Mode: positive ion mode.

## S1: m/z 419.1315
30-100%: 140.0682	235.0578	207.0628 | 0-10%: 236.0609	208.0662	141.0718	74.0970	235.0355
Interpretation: Formula candidates: C20H18F3N4O3+ 0.10. RT = 0.9 min

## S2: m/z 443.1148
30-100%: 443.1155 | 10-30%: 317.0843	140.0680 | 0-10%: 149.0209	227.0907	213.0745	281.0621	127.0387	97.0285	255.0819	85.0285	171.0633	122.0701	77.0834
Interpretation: [M+Na]+ of C17H24O12; probably Cc1occc(=O)c1OC1OC(COC2OCC(O)(CO)C2O)C(O)C(O)C1O or a near isomer. A better scan would help confirm this. Estimated probability 0.75. RT = 0.5 min.
Candidates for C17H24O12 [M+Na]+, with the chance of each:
  Cc1occc(=O)c1OC1OC(COC2OCC(O)(CO)C2O)C(O)C(O)C1O, p=0.26
  Cc1occc(=O)c1OC1OC(COC2OCC(O)C(O)C2O)C(O)C(O)C1O, p=0.11
  Cc1oc(=O)ccc1OC1OC(COC2OCC(O)(CO)C2O)C(O)C(O)C1O, p=0.04
  Cc1c(OC2OC(CO)C(O)C(O)C2OC2OCC(O)(CO)C2O)occc1=O, p=0.03
  something else, p=0.56
Assigned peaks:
  85.0285: C4H5O2+
  97.0285: C5H5O2+
  127.0387: C6H7O3+
  149.0209: C6H6NaO3+
  171.0633: C6H12NaO4+
  213.0745: C8H14NaO5+
  227.0907: C11H15O5+
  281.0621: C11H14NaO7+
  317.0843: C11H18NaO9+
  443.1155: precursor

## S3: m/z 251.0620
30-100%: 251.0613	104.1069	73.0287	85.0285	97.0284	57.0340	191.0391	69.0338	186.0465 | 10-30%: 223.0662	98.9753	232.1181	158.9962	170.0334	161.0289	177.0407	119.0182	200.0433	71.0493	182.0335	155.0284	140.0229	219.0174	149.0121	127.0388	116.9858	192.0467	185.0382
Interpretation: Precursor loses CO to 223.0662. By mass alone: 85.0285 C4H5O2+. RT = 0.3 min

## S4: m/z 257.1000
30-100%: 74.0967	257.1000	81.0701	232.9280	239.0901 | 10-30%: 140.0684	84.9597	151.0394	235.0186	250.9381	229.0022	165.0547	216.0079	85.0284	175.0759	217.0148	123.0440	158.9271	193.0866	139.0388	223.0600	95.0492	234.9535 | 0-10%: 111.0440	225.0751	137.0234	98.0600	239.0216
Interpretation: Tentative composition C10H18NaO6+. Another ion of the same compound would help confirm this. RT = 0.7 min

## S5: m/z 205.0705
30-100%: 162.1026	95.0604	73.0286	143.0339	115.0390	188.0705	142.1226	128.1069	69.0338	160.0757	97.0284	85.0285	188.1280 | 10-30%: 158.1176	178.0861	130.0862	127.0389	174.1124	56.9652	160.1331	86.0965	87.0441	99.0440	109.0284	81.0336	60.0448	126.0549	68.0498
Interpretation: Precursor loses C5H8O4 to 73.0286. By mass alone: 115.0390 C5H7O3+, 95.0604 C5H7N2+, 87.0441 C4H7O2+, 85.0285 C4H5O2+, 81.0336 C5H5O+, 73.0286 C3H5O2+, 69.0338 C4H5O+, 68.0498 C4H6N+, 60.0448 C2H6NO+. RT = 0.4 min

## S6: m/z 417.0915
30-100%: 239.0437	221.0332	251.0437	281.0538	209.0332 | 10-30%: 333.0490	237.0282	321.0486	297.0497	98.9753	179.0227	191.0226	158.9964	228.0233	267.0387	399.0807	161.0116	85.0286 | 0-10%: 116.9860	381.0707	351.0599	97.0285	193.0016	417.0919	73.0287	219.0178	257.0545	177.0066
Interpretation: Reads as metal adduct ion. Estimated probability 0.51. RT = 0.3 min

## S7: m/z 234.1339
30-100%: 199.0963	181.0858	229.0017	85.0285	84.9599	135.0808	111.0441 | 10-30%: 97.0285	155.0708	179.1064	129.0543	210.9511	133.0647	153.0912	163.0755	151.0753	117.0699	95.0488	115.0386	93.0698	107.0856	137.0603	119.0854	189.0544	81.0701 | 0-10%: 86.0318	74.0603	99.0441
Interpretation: Tentative composition C10H20NO5+. Estimated probability 0.66. RT = 0.7 min.
Assigned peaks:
  74.0603: C3H8NO+
  81.0701: C6H9+
  85.0285: C4H5O2+
  93.0698: C7H9+
  95.0488: C6H7O+
  97.0285: C5H5O2+
  99.0441: C5H7O2+
  107.0856: C8H11+
  111.0441: C6H7O2+
  115.0386: C5H7O3+
  117.0699: C9H9+
  119.0854: C9H11+
  129.0543: C6H9O3+
  133.0647: C9H9O+
  135.0808: C9H11O+ (loss of CH9NO4)
  137.0603: C8H9O2+ (loss of C2H11NO3)
  151.0753: C9H11O2+ (loss of CH9NO3)
  153.0912: C9H13O2+ (loss of CH7NO3)
  155.0708: C8H11O3+ (loss of C2H9NO2)
  163.0755: C10H11O2+ (loss of H9NO3)
  181.0858: C10H13O3+ (loss of 2 H2O + NH3)
  199.0963: C10H15O4+ (loss of H2O + NH3)

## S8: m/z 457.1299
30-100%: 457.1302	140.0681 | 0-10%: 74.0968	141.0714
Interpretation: Tentative composition C18H26NaO12+. A better scan would help confirm this. RT = 0.5 min

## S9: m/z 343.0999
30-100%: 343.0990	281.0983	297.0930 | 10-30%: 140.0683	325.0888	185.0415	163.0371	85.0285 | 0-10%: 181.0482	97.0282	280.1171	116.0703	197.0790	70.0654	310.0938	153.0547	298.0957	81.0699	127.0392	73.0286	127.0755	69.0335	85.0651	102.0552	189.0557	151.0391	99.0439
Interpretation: Precursor loses H2O to 325.0888, C6H10O5 to 181.0482, C6H12O6 to 163.0371. By mass alone: 153.0547 C8H9O3+, 127.0755 C7H11O2+, 127.0392 C6H7O3+, 116.0703 C5H10NO2+, 102.0552 C4H8NO2+, 85.0651 C5H9O+, 85.0285 C4H5O2+, 81.0699 C6H9+, 73.0286 C3H5O2+, 70.0654 C4H8N+. RT = 0.5 min

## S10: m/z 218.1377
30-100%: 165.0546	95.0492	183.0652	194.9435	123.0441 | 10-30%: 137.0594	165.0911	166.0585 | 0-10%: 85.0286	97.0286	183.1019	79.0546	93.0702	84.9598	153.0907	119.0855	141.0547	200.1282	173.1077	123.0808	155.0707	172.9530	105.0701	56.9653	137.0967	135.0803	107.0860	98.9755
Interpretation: Ion C10H20NO4+, likely [M+NH4]+ of C10H16O4; structure open. Some main peaks are unassigned, so the spectrum may be mixed. RT = 1.0 min

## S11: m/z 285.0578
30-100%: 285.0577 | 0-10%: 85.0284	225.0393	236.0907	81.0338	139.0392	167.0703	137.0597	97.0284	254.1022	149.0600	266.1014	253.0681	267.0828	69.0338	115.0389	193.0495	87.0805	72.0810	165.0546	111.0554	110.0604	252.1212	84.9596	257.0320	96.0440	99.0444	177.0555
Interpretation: By mass alone: 139.0392 C7H7O3+, 115.0389 C5H7O3+, 111.0554 C5H7N2O+, 110.0604 C6H8NO+, 99.0444 C5H7O2+, 87.0805 C5H11O+, 85.0284 C4H5O2+, 81.0338 C5H5O+, 72.0810 C4H10N+, 69.0338 C4H5O+. RT = 0.6 min

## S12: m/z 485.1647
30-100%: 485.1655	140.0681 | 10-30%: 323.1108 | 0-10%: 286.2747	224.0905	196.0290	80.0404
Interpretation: Tentative composition C20H30NaO12+. Another ion of the same compound would help confirm this. RT = 0.6 min

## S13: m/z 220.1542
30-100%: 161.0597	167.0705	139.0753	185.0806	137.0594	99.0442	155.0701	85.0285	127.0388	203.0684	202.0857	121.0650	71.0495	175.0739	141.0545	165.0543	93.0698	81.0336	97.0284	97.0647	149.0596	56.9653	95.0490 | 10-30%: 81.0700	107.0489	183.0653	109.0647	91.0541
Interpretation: Ion C10H22NO4+, likely [M+NH4]+ of C10H18O4; structure open. RT = 0.4 min

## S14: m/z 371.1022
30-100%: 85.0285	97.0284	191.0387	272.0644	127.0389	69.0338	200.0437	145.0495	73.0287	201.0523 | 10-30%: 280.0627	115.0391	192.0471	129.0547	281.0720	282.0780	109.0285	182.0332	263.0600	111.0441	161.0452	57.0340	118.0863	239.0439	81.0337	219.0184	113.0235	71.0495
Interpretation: Precursor loses C6H12O6 to 191.0387. By mass alone: 129.0547 C6H9O3+, 118.0863 C5H12NO2+, 115.0391 C5H7O3+, 113.0235 C5H5O3+, 111.0441 C6H7O2+, 109.0285 C6H5O2+, 85.0285 C4H5O2+, 81.0337 C5H5O+, 73.0287 C3H5O2+, 71.0495 C4H7O+, 69.0338 C4H5O+, 57.0340 C3H5O+. RT = 0.3 min

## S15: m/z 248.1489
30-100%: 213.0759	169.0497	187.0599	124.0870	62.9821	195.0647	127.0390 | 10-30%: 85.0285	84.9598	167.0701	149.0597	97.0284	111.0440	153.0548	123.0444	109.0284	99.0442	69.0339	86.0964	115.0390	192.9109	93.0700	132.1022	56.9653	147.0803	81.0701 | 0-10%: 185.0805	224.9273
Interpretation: The ion is C11H22NO5+. Another ion of the same compound would help confirm this. RT = 0.7 min

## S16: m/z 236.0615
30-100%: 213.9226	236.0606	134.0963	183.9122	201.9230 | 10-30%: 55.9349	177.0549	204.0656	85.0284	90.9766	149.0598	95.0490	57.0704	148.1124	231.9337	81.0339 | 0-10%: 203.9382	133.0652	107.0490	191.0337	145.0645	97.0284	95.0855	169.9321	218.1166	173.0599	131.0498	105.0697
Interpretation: Unassigned. RT = 0.9 min

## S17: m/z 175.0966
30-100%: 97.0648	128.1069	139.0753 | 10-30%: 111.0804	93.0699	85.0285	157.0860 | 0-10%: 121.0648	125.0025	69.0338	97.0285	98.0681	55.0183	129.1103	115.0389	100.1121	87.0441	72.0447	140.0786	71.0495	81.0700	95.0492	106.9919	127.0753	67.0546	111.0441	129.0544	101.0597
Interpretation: Ion C8H15O4+, likely [M+H]+ of C8H14O4; structure open. Estimated probability 0.80. RT = 0.5 min.
Assigned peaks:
  55.0183: C3H3O+
  69.0338: C4H5O+
  71.0495: C4H7O+
  85.0285: C4H5O2+ (loss of C4H10O2)
  87.0441: C4H7O2+ (loss of C4H8O2)
  93.0699: C7H9+ (loss of CH6O4)
  97.0285: C5H5O2+ (loss of C3H10O2)
  97.0648: C6H9O+ (loss of C2H6O3)
  111.0804: C7H11O+ (loss of CH2O2 + H2O)
  115.0389: C5H7O3+ (loss of C3H8O)
  121.0648: C8H9O+ (loss of 3 H2O)
  139.0753: C8H11O2+ (loss of 2 H2O)
  157.0860: C8H13O3+ (loss of H2O)

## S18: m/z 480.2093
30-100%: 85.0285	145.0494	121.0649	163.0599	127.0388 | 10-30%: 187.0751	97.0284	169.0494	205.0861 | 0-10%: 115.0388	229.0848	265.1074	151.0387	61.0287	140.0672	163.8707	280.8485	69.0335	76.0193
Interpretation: Tentatively OCC1OC(OCCc2ccc(OC3OC(CO)C(O)C(O)C3O)cc2)C(O)C(O)C1O or a related isomer (C20H30O12, [M+NH4]+). Estimated probability 0.50. RT = 0.6 min.
Assigned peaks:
  61.0287: C2H5O2+
  69.0335: C4H5O+
  85.0285: C4H5O2+
  97.0284: C5H5O2+
  115.0388: C5H7O3+
  121.0649: C8H9O+
  127.0388: C6H7O3+
  145.0494: C6H9O4+
  151.0387: C8H7O3+
  163.0599: C6H11O5+
  169.0494: C8H9O4+
  187.0751: C12H11O2+
  205.0861: C12H13O3+
  229.0848: C14H13O3+

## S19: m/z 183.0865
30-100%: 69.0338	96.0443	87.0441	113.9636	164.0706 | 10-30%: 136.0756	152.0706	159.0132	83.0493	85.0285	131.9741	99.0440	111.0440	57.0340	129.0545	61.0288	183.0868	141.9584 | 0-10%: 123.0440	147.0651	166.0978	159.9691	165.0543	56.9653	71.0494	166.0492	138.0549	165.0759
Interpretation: [M+H]+ of C6H14O6; probably Mannitol, OCC(O)C(O)C(O)C(O)CO or a near isomer. Estimated probability 0.74. RT = 0.3 min.
Candidates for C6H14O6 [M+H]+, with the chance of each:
  Mannitol, OCC(O)C(O)C(O)C(O)CO, p=0.74
  something else, p=0.26
Assigned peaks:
  57.0340: C3H5O+
  61.0288: C2H5O2+
  69.0338: C4H5O+
  71.0494: C4H7O+
  83.0493: C5H7O+
  85.0285: C4H5O2+ (loss of C2H10O4)
  87.0441: C4H7O2+ (loss of C2H8O4)
  99.0440: C5H7O2+ (loss of CH8O4)
  111.0440: C6H7O2+ (loss of H8O4)
  129.0545: C6H9O3+ (loss of 3 H2O)
  147.0651: C6H11O4+ (loss of 2 H2O)
  183.0868: precursor

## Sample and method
Species: Mus musculus
Instrument: Q Exactive
Preparation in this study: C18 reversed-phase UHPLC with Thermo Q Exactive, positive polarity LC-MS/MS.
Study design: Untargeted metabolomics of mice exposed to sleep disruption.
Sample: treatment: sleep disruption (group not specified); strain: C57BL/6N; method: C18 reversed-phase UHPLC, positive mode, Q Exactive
Data set: ONR MouseStudy
Accession: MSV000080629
